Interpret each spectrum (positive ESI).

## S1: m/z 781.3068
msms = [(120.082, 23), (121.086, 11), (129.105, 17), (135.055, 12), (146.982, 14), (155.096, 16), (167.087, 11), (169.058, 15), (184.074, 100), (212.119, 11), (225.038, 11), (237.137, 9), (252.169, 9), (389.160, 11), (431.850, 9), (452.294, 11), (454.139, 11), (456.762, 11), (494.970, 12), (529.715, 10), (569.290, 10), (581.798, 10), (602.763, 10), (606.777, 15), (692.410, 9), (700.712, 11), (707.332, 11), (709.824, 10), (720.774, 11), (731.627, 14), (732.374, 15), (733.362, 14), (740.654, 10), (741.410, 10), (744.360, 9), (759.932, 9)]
Fragments with one fitting formula: 167.087 C13H11+. No confident formula. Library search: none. The spectrum may be mixed. Observed at 16.2 min. Collision energy 15.

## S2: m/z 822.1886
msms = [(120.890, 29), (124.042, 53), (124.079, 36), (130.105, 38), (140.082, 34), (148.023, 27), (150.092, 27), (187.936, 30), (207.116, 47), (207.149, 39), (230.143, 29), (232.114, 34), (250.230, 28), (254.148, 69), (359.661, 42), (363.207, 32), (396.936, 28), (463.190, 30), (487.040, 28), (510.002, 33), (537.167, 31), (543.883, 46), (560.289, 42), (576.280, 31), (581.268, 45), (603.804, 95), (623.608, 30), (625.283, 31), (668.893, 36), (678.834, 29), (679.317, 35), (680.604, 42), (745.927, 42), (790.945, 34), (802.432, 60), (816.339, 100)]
Fragments with one fitting formula: 150.092 C9H12NO+, 140.082 C6H10N3O+. No confident formula. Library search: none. The spectrum may be mixed. Observed at 16.3 min. Collision energy 15.

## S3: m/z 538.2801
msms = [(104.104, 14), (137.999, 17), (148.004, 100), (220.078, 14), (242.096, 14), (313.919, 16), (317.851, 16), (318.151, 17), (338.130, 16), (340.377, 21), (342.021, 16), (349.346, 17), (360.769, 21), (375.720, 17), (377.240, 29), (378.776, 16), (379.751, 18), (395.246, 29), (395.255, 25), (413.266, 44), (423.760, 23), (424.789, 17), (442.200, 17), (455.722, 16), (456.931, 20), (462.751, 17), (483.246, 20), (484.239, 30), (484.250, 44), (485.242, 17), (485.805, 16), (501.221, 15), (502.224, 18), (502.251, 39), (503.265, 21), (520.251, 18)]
Tentative composition C26H45NNaO7S+. The spectrum may be mixed. Observed at 16.4 min. Collision energy 15.

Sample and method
Mass spectrometer: Waters SYNAPT G2-S
